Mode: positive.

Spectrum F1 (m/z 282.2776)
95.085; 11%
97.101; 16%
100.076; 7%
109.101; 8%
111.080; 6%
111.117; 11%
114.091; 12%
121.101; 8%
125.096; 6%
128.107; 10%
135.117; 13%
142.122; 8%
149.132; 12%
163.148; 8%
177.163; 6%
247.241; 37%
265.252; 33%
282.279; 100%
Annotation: A weak lead: FA 18:1 amide, C18H35NO, [M+H]+. It comes off at 0.0 min.
Peaks: 95.085 C7H11+; 97.101 C7H13+; 100.076 C5H10NO+; 109.101 C8H13+; 111.080 C7H11O+; 111.117 C8H15+; 114.091 C6H12NO+; 121.101 C9H13+; 125.096 C8H13O+; 128.107 C7H14NO+; 135.117 C10H15+; 142.122 C8H16NO+; 149.132 C11H17+; 247.241 C18H31+ (H2O + NH3 lost); 265.252 C18H33O+ (NH3 lost); 282.279 C18H36NO+ precursor

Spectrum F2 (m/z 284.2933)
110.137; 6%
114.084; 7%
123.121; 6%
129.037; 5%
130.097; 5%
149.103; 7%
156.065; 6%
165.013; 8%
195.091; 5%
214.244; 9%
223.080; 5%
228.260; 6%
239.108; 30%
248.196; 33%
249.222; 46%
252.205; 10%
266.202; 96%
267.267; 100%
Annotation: The ion is C18H38NO+. It comes off at 0.1 min.

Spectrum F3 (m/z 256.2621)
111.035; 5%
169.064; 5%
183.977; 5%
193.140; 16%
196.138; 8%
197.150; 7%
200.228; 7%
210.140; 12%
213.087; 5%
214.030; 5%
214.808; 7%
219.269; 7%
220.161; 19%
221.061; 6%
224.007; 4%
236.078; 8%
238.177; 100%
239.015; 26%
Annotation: Best ion formula, uncertain: C16H34NO+. It comes off at 0.1 min.

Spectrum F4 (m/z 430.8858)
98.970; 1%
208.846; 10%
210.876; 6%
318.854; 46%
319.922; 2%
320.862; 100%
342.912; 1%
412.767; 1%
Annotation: Reads as inorganic or metal-containing ion. This scan alone may not settle the call. It comes off at 0.1 min.

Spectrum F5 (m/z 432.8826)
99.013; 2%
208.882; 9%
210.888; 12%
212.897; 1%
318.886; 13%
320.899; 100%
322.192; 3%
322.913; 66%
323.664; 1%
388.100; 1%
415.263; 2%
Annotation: Reads as inorganic or metal-containing ion. This scan alone may not settle the call. It comes off at 0.1 min.

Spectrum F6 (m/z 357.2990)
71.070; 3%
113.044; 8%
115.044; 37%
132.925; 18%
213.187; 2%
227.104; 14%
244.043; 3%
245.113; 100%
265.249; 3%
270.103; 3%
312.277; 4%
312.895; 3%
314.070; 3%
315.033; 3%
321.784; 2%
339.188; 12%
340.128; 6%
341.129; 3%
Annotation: Best ion formula, uncertain: C21H41O4+. This scan alone may not settle the call. Some main peaks are unassigned, so the spectrum may be mixed. It comes off at 0.2 min.

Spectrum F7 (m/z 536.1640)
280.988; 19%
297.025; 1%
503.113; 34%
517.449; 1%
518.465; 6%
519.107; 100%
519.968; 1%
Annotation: Reads as siloxane background ion. This scan alone may not settle the call. It comes off at 0.2 min.

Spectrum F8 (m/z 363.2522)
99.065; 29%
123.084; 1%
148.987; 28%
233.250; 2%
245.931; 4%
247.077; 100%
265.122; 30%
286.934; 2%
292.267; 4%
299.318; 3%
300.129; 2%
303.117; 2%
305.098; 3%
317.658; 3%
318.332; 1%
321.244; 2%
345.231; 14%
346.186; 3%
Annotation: Best ion formula, uncertain: C22H35O4+. This scan alone may not settle the call. Some main peaks are unassigned, so the spectrum may be mixed. It comes off at 0.3 min.

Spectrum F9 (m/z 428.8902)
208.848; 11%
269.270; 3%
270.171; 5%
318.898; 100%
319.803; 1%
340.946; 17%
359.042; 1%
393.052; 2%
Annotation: Reads as inorganic or metal-containing ion. It comes off at 0.3 min.

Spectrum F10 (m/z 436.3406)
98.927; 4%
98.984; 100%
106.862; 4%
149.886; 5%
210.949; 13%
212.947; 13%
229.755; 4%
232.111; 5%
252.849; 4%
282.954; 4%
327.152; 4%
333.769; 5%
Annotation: Best ion formula, uncertain: C26H46NO4+. This scan alone may not settle the call. Some main peaks are unassigned, so the spectrum may be mixed. It comes off at 0.3 min.

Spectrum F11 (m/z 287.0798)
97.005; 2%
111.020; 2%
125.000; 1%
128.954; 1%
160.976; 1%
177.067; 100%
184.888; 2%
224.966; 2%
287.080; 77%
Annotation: Best ion formula, uncertain: C9H21O6P2+. It comes off at 0.4 min.
Peaks: 177.067 C7H14O3P+; 287.080 C9H21O6P2+ precursor
Structure candidates for C9H20O6P2 [M+H]+, most likely first: 0.29 CCC1(COP(C)(=O)OC)COP(C)(=O)OC1; 0.71 other

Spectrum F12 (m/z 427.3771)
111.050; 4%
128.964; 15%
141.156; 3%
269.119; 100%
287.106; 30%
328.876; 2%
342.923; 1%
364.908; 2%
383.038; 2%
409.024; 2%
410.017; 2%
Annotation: Best ion formula, uncertain: C26H51O4+. This scan alone may not settle the call. Some main peaks are unassigned, so the spectrum may be mixed. It comes off at 0.5 min.

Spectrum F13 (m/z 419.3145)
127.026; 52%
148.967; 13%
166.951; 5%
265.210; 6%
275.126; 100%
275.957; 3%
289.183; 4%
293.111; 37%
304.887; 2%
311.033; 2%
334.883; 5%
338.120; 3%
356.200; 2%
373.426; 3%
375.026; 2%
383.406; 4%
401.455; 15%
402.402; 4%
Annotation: Best ion formula, uncertain: C26H43O4+. This scan alone may not settle the call. Some main peaks are unassigned, so the spectrum may be mixed. It comes off at 0.5 min.

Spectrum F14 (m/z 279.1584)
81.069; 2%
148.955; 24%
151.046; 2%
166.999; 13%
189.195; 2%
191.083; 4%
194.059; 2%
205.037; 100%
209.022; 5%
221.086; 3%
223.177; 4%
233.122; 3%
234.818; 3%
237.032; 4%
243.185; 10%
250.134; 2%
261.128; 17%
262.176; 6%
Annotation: Best ion formula, uncertain: C16H23O4+. This scan alone may not settle the call. Some main peaks are unassigned, so the spectrum may be mixed. It comes off at 0.6 min.

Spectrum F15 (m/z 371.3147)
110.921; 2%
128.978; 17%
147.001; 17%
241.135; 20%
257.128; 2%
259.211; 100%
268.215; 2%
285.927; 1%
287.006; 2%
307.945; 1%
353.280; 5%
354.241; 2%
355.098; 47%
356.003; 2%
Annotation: The ion is C22H43O4+. This scan alone may not settle the call. Some main peaks are unassigned, so the spectrum may be mixed. It comes off at 0.6 min.

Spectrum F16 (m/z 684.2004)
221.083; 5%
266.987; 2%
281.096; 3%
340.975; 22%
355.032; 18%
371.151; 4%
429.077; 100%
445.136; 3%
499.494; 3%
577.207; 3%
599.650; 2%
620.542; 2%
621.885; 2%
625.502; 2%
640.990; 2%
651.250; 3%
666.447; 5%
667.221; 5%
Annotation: Reads as siloxane background ion. This scan alone may not settle the call. It comes off at 0.7 min.

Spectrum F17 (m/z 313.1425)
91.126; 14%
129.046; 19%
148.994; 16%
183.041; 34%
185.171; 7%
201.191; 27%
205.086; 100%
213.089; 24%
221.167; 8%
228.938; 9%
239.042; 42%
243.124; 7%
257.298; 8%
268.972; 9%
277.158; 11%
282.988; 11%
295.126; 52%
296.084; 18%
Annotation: Best ion formula, uncertain: C19H21O4+. It comes off at 0.8 min.

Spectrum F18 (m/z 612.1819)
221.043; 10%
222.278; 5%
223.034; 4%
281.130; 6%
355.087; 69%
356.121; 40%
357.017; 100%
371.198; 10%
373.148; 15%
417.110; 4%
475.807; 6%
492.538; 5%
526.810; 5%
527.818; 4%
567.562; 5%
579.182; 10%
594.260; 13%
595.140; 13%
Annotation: Reads as siloxane background ion. This scan alone may not settle the call. It comes off at 0.8 min.

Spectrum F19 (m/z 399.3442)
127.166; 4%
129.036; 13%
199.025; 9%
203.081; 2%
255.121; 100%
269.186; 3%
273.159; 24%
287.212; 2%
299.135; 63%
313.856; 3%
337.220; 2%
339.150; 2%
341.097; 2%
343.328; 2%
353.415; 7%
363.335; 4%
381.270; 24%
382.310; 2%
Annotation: Best ion formula, uncertain: C24H47O4+. This scan alone may not settle the call. Some main peaks are unassigned, so the spectrum may be mixed. It comes off at 1.1 min.

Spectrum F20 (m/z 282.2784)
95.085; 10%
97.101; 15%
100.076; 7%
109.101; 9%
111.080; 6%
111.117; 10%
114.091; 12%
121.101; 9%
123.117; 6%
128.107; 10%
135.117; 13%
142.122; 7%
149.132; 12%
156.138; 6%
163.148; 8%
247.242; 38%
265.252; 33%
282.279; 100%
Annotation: A weak lead: FA 18:1 amide, C18H35NO, [M+H]+. It comes off at 1.1 min.
Peaks: 95.085 C7H11+; 97.101 C7H13+; 100.076 C5H10NO+; 109.101 C8H13+; 111.080 C7H11O+; 111.117 C8H15+; 114.091 C6H12NO+; 121.101 C9H13+; 123.117 C9H15+; 128.107 C7H14NO+; 135.117 C10H15+; 142.122 C8H16NO+; 149.132 C11H17+; 156.138 C9H18NO+; 247.242 C18H31+ (H2O + NH3 lost); 265.252 C18H33O+ (NH3 lost); 282.279 C18H36NO+ precursor

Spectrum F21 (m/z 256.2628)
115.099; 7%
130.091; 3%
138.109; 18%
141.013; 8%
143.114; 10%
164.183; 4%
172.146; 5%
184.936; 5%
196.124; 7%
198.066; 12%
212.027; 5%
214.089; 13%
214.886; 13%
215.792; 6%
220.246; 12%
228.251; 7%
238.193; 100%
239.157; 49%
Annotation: Best ion formula, uncertain: C16H34NO+. This scan alone may not settle the call. It comes off at 1.2 min.

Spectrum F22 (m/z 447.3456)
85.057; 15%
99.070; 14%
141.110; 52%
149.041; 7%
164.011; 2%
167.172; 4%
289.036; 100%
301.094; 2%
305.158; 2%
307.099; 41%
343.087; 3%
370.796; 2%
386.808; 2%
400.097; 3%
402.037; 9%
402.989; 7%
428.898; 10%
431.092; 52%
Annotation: Best ion formula, uncertain: C28H47O4+. This scan alone may not settle the call. Some main peaks are unassigned, so the spectrum may be mixed. It comes off at 1.3 min.

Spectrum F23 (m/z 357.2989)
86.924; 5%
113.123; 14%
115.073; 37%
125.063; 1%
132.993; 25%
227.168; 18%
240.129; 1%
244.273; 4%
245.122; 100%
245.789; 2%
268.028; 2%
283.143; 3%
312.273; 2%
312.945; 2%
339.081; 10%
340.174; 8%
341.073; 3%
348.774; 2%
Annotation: The ion is C21H41O4+. This scan alone may not settle the call. Some main peaks are unassigned, so the spectrum may be mixed. It comes off at 1.3 min.

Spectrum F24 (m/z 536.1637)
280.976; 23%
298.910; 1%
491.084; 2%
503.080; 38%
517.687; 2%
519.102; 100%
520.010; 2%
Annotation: Reads as siloxane background ion. This scan alone may not settle the call. It comes off at 1.4 min.

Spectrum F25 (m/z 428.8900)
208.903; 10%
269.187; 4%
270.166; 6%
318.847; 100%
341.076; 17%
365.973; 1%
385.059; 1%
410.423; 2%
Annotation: The ion is C9H16Cl6O4P+. This scan alone may not settle the call. Some main peaks are unassigned, so the spectrum may be mixed. It comes off at 1.4 min.

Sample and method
Organism or sample type: Mus musculus
MS platform: LTQ Orbitrap Velos
Treatment: West Nile virus E218A mutant
Material: brain cortex
Strain: C57BL/6J
Time: 4 days
Method: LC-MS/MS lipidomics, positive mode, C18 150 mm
Extract: MPLEx chloroform/methanol, lipid phase
Title: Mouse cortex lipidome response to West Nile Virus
